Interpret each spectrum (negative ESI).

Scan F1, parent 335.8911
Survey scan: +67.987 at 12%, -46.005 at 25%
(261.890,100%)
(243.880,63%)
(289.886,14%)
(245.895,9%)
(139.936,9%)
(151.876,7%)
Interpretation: Likely inorganic or metal-containing ion. (p = 0.80). It comes off at 841 s. Energy setting: 35.

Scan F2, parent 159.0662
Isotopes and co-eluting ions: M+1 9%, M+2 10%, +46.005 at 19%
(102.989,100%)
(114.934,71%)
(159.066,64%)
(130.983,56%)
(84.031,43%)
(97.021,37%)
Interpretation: Best ion formula, uncertain: C7H11O4-. Some main peaks are unassigned, so the spectrum may be mixed. It comes off at 841 s. Energy setting: 35.

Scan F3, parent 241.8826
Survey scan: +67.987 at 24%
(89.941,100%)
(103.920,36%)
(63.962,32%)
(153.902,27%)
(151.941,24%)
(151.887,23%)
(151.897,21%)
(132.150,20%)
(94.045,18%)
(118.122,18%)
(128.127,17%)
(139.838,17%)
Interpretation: Likely inorganic or metal-containing ion. (p = 0.80). It comes off at 841 s. Energy setting: 35.

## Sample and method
Organism or sample type: Homo sapiens
Mass spectrometer: Thermo Fusion Tribrid Orbitrap
Clinical group: ulcerative colitis
Treatment: after FMT-AID
Material: colon biopsy
Sample metadata: chromatography: Reversed phase; ACQUITY UPLC CSH C18 (100 x 1 mm, 1.7 um); sample source: Biopsy; factor: Post-FMT
Study: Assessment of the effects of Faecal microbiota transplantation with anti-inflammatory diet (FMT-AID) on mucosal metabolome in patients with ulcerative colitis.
